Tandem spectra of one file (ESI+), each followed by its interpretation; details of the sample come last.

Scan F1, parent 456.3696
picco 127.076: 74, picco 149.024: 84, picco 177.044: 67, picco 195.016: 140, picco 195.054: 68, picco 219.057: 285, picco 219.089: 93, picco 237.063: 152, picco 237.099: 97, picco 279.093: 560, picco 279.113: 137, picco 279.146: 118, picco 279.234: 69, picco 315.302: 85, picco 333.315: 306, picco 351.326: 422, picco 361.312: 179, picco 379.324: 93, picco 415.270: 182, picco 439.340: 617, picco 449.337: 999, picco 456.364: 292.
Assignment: Best ion formula, uncertain: C26H50NO5+. This scan alone may not settle the call. Some main peaks are unassigned, so the spectrum may be mixed. Retention 4.0 min.

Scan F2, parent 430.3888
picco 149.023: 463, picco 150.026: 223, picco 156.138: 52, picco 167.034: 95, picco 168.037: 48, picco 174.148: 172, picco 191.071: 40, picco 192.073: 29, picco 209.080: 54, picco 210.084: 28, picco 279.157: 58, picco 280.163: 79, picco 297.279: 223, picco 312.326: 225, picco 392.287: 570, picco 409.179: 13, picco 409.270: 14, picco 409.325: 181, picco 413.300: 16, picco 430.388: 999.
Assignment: Likely formula C25H51NO4 ([M+H]+, ion C25H52NO4+). Retention 4.1 min.

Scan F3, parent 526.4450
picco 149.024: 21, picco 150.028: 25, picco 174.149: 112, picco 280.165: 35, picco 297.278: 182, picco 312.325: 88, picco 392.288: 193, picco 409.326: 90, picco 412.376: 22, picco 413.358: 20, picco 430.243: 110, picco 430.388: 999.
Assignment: Formula candidates: C31H60NO5+, score 0.46. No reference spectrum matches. Retention 4.1 min.

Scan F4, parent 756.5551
picco 184.072: 189 = C5H15NO4P+, picco 256.263: 140 = C16H34NO+, picco 326.341: 999 = C21H44NO+, picco 756.552: 405 = C42H79NO8P+ precursor.
Assignment: Best ion formula, uncertain: C42H79NO8P+. This ion alone may not settle the call. Retention 4.2 min.

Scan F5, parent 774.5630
picco 184.073: 257 = C5H15NO4P+, picco 219.174: 123 = C15H23O+, picco 326.342: 37, picco 744.457: 21, picco 756.552: 999 = C42H79NO8P+ loss of H2O, picco 761.481: 206, picco 761.579: 47, picco 774.558: 267 = C42H81NO9P+ precursor.
Assignment: Tentatively the lipid PC 34:2;O (C42H80NO9P, [M+H]+). Retention 4.2 min.

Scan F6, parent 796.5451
picco 184.073: 280 = C5H15NO4P+, picco 419.352: 39 = C27H47O3+, picco 461.361: 22, picco 479.383: 251 = C26H56O5P+, picco 613.478: 41, picco 737.470: 56, picco 778.537: 738 = C44H77NO8P+ loss of H2O, picco 796.546: 999 = C44H79NO9P+ precursor.
Assignment: Likely formula C44H78NO9P ([M+H]+, ion C44H79NO9P+). Retention 4.2 min.

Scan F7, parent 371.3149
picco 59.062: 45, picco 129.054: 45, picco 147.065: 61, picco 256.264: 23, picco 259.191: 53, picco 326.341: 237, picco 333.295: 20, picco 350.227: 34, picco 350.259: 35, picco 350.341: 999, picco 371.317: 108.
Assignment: Likely formula C22H42O4 ([M+H]+, ion C22H43O4+). Some main peaks are unassigned, so the spectrum may be mixed. Retention 4.3 min.

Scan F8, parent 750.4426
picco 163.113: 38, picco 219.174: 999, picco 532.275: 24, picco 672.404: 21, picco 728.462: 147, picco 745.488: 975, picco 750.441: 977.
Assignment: Best ion formula, uncertain: C44H61N3NaO6+. Retention 4.3 min.

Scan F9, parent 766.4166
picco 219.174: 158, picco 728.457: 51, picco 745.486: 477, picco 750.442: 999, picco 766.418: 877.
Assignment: Best ion formula, uncertain: C44H61KN3O6+. This ion alone may not settle the call. Some main peaks are unassigned, so the spectrum may be mixed. Retention 4.3 min.

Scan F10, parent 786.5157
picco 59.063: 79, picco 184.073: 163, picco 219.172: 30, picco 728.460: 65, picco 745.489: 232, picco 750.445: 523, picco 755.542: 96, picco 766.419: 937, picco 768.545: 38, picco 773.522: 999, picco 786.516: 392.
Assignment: Best ion formula, uncertain: C46H68N5O6+. This ion alone may not settle the call. Some main peaks are unassigned, so the spectrum may be mixed. Retention 4.3 min.

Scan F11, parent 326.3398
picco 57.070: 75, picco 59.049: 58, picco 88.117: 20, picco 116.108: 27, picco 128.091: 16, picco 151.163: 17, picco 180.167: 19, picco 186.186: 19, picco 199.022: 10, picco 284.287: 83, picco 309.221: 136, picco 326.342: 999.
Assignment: Low-mass fragments fit 116.108 C6H14NO+, 59.049 C3H7O+, 57.070 C4H9+. Formula: undetermined. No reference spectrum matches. Retention 4.4 min.

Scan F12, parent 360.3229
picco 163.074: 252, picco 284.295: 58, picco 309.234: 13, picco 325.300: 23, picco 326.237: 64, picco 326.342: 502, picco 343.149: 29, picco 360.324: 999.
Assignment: Best ion formula, uncertain: C22H43NNaO+. This scan alone may not settle the call. Retention 4.4 min.

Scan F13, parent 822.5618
picco 184.073: 444 = C5H15NO4P+, picco 647.512: 483, picco 804.554: 999 = C46H79NO8P+ loss of H2O, picco 822.564: 815 = C46H81NO9P+ precursor.
Assignment: Best ion formula, uncertain: C46H81NO9P+. Class: Glycerophospholipids. Retention 4.4 min.

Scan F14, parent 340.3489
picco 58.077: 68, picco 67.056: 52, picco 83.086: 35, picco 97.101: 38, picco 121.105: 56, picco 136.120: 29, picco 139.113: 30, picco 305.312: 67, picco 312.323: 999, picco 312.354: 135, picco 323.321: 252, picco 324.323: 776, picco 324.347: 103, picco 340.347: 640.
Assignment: Best ion formula, uncertain: C22H44NO+. The selected precursor is its M+2 isotope peak. Retention 4.5 min.

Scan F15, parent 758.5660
picco 184.074: 36, picco 303.305: 23, picco 321.314: 33, picco 338.341: 284 = C22H44NO+, picco 360.323: 999, picco 675.671: 131, picco 697.652: 68, picco 758.568: 81 = C42H81NO8P+ precursor.
Assignment: Best ion formula, uncertain: C42H81NO8P+. This scan alone may not settle the call. Retention 4.5 min.

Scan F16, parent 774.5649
picco 184.073: 275 = C5H15NO4P+, picco 338.341: 60 = C22H44NO+, picco 360.323: 225, picco 675.673: 47, picco 697.654: 22, picco 756.553: 999 = C42H79NO8P+ loss of H2O, picco 758.566: 61, picco 774.562: 654 = C42H81NO9P+ precursor.
Assignment: Tentatively the lipid PC 34:2;O (C42H80NO9P, [M+H]+). This scan alone may not settle the call. Retention 4.5 min.

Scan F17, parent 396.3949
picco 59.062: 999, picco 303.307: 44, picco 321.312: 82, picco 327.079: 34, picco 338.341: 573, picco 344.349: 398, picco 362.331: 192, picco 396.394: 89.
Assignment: Best ion formula, uncertain: C24H50N3O+. This ion alone may not settle the call. Some main peaks are unassigned, so the spectrum may be mixed. Retention 4.5 min.

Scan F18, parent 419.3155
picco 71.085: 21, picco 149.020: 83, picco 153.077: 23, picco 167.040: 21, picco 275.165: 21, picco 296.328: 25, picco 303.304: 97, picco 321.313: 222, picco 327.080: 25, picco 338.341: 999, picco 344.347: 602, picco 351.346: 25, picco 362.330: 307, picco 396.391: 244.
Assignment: Best ion formula, uncertain: C26H43O4+. Some main peaks are unassigned, so the spectrum may be mixed. Retention 4.5 min.

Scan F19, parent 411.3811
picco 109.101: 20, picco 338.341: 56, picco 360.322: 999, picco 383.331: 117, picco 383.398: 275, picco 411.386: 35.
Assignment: Best ion formula, uncertain: C26H51O3+. This scan alone may not settle the call. Some main peaks are unassigned, so the spectrum may be mixed. Retention 4.6 min.

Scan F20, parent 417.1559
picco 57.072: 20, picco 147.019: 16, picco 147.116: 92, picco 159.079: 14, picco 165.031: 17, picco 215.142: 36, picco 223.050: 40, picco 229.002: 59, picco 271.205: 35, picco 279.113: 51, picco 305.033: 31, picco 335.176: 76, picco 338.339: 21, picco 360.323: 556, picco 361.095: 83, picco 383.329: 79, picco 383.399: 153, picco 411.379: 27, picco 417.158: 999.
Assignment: Best ion formula, uncertain: C19H31O6P2+. This scan alone may not settle the call. Retention 4.6 min.

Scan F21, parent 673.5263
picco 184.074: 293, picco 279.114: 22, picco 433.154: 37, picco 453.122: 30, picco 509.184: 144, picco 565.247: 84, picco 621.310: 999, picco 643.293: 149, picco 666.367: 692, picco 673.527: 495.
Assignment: Best ion formula, uncertain: C37H74N2O6P+. Some main peaks are unassigned, so the spectrum may be mixed. Retention 4.7 min.

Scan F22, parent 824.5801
picco 184.074: 595 = C5H15NO4P+, picco 621.313: 28, picco 639.494: 21, picco 679.357: 29, picco 708.414: 191, picco 722.428: 112, picco 756.552: 406 = C42H79NO8P+ loss of C4H4O, picco 763.488: 33, picco 774.561: 285 = C42H81NO9P+ loss of C4H2, picco 804.553: 855, picco 806.568: 999 = C46H81NO8P+ loss of H2O, picco 822.563: 788, picco 824.578: 949 = C46H83NO9P+ precursor.
Assignment: Likely the lipid PC 38:5;O (C46H82NO9P, [M+H]+). Retention 4.7 min.

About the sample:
Species: Homo sapiens
Sample: material: plasma
Data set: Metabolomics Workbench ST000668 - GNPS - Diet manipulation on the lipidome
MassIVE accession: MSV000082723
